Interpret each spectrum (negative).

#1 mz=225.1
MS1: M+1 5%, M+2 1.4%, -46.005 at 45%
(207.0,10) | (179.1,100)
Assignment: Tentative composition C7H13O8-. A better scan would help confirm this. Elutes at 23.1 min. Collision energy 35.

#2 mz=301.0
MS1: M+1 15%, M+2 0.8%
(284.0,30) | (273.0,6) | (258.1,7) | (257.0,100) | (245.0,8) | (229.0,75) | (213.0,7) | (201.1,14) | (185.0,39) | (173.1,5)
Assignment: Composition C14H5O8-; not identified further. Elutes at 23.1 min. Collision energy 35.

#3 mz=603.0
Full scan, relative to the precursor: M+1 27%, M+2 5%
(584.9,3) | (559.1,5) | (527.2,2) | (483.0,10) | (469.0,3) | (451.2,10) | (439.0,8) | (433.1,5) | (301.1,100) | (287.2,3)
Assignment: Composition C28H11O16-; not identified further. This ion alone may not settle the call. Elutes at 23.1 min. Collision energy 35.

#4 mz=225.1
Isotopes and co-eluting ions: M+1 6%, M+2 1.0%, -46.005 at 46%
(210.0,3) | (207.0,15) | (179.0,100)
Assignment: Tentative composition C7H13O8-. A better scan would help confirm this. Elutes at 23.1 min. Collision energy 35.

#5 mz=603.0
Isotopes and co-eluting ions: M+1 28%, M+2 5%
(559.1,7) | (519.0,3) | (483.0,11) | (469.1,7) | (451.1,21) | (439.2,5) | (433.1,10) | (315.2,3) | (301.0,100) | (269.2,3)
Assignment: Tentative composition C28H11O16-. This ion alone may not settle the call. Elutes at 23.1 min. Collision energy 35.

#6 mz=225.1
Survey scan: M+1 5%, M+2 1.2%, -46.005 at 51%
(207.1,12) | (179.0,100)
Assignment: Tentative composition C7H13O8-. A better scan would help confirm this. Elutes at 23.1 min. Collision energy 35.

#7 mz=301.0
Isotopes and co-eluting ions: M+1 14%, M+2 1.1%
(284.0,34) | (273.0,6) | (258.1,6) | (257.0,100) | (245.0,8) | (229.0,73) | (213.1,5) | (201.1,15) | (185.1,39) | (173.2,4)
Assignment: Tentatively Ellagic acid, O=c1oc2c(O)c(O)cc3c(=O)oc4c(O)c(O)cc1c4c23 (C14H6O8, [M-H]-). Elutes at 23.2 min. Collision energy 35.

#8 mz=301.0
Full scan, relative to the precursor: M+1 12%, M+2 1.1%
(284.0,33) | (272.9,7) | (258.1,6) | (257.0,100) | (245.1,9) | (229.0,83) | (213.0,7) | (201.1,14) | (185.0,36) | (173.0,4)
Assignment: Composition C14H5O8-; not identified further. A better scan would help confirm this. Elutes at 23.2 min. Collision energy 35.

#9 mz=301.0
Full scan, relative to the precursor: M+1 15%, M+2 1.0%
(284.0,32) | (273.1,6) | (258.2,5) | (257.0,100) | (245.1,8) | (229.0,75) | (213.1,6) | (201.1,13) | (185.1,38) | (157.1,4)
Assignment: Composition C14H5O8-; not identified further. A better scan would help confirm this. Elutes at 23.2 min. Collision energy 35.

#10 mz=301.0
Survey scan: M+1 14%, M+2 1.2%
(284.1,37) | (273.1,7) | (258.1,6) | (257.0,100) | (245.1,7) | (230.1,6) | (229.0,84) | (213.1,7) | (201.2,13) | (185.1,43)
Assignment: Tentative composition C14H5O8-. Elutes at 23.2 min. Collision energy 35.

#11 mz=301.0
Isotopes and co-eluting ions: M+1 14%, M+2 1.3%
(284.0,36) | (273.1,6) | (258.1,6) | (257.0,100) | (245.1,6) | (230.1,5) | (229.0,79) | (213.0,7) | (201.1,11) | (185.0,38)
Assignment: Composition C14H5O8-; not identified further. A better scan would help confirm this. Elutes at 23.3 min. Collision energy 35.

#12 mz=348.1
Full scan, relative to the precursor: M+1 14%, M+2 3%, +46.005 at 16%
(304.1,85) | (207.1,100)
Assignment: Tentative composition C16H18N3O4S-. A better scan would help confirm this. Elutes at 23.3 min. Collision energy 35.

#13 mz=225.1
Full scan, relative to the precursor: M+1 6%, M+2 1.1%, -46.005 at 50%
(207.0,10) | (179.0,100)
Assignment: Tentative composition C7H13O8-. A better scan would help confirm this. Elutes at 23.3 min. Collision energy 35.

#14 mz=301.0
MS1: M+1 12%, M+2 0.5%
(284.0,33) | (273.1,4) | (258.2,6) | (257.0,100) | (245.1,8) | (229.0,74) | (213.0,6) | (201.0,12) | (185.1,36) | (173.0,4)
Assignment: [M-H]- of C14H6O8; a weak lead is Ellagic acid, O=c1oc2c(O)c(O)cc3c(=O)oc4c(O)c(O)cc1c4c23 or something close to it. Elutes at 23.3 min. Collision energy 35.

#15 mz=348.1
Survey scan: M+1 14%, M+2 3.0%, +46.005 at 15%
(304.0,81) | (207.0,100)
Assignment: Tentative composition C16H18N3O4S-. A better scan would help confirm this. Elutes at 23.3 min. Collision energy 35.

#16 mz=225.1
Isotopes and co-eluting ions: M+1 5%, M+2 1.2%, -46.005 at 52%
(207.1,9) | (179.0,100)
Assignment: Tentative composition C7H13O8-. A better scan would help confirm this. Elutes at 23.3 min. Collision energy 35.

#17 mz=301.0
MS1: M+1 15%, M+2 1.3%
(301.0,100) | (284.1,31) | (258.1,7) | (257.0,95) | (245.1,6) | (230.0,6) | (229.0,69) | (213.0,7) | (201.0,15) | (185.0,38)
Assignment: Composition C14H5O8-; not identified further. A better scan would help confirm this. Elutes at 23.3 min. Collision energy 35.

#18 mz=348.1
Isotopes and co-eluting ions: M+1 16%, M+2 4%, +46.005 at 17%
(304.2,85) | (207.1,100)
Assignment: [M-H]- of C16H19N3O4S; a weak lead is Ampicillin, CC1(C)SC2C(NC(=O)C(N)c3ccccc3)C(=O)N2C1C(=O)O or something close to it. Elutes at 23.3 min. Collision energy 35.
Chance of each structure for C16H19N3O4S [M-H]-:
- Ampicillin, CC1(C)SC2C(NC(=O)C(N)c3ccccc3)C(=O)N2C1C(=O)O (32%)
- other (68%)

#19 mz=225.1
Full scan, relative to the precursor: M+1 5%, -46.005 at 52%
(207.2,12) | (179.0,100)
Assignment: Tentative composition C7H13O8-. A better scan would help confirm this. Elutes at 23.4 min. Collision energy 35.

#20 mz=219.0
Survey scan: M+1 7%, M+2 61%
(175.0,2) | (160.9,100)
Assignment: Tentative composition C8H5Cl2O3-. Elutes at 23.4 min. Collision energy 35.

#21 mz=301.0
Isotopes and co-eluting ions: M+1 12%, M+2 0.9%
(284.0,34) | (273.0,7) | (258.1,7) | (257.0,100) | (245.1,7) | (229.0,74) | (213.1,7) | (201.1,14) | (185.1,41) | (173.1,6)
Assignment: Tentative composition C14H5O8-. A better scan would help confirm this. Elutes at 23.4 min. Collision energy 35.

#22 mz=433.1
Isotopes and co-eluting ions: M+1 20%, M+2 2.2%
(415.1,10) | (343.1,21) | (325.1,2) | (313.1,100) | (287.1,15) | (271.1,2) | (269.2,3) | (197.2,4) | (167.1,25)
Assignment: Tentative composition C21H21O10-. Elutes at 23.4 min. Collision energy 35.

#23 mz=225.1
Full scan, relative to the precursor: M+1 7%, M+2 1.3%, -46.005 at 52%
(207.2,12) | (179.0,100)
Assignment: Tentative composition C7H13O8-. A better scan would help confirm this. Elutes at 23.4 min. Collision energy 35.

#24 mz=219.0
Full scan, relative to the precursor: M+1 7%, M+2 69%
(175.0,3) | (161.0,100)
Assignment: Tentatively 2,4-Dichlorophenoxyacetic acid, O=C(O)COc1ccc(Cl)cc1Cl (C8H6Cl2O3, [M-H]-). Elutes at 23.4 min. Collision energy 35.

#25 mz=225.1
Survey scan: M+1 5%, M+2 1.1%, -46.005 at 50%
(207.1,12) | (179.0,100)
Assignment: Tentative composition C7H13O8-. Elutes at 23.4 min. Collision energy 35.

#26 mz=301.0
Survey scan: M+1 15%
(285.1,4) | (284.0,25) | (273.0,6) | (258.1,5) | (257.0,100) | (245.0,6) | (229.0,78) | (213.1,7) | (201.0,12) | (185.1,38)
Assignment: Composition C14H5O8-; not identified further. A better scan would help confirm this. Elutes at 23.4 min. Collision energy 35.

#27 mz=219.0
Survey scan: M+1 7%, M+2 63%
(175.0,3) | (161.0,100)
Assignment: Composition C8H5Cl2O3-; not identified further. Elutes at 23.4 min. Collision energy 35.

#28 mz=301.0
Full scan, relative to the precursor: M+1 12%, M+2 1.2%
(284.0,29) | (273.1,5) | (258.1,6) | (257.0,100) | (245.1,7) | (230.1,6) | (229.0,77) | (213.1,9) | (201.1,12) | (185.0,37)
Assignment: Tentative composition C14H5O8-. A better scan would help confirm this. Elutes at 23.5 min. Collision energy 35.

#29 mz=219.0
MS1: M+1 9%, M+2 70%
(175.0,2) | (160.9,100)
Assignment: Composition C8H5Cl2O3-; not identified further. A better scan would help confirm this. Elutes at 23.5 min. Collision energy 35.

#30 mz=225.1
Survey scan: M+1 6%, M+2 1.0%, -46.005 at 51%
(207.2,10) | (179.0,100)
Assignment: Tentative composition C7H13O8-. A better scan would help confirm this. Elutes at 23.5 min. Collision energy 35.

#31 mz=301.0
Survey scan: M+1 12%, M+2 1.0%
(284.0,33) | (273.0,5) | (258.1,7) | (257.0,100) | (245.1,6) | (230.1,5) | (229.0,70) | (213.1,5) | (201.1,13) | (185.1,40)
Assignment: Tentative composition C14H5O8-. A better scan would help confirm this. Elutes at 23.5 min. Collision energy 35.

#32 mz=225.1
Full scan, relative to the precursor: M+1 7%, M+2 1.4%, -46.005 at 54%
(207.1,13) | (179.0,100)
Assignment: Tentative composition C7H13O8-. A better scan would help confirm this. Elutes at 23.5 min. Collision energy 35.

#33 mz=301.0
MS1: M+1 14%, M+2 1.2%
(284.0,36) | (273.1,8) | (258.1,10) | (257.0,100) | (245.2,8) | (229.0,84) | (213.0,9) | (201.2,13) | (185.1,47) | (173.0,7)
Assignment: Tentative composition C14H5O8-. A better scan would help confirm this. Elutes at 23.5 min. Collision energy 35.

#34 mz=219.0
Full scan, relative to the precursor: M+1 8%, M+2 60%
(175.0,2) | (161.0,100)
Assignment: Tentative composition C8H5Cl2O3-. Elutes at 23.6 min. Collision energy 35.

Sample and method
Listed for the study as a whole: Jatropha curcas, blank sample
Mass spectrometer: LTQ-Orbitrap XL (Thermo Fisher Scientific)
Sample: dev stage: stage 1 (female flower-buds); tissue: fruit; isolate: KDRI2022_SE15_JC0001; organism: Jatropha curcas
Study: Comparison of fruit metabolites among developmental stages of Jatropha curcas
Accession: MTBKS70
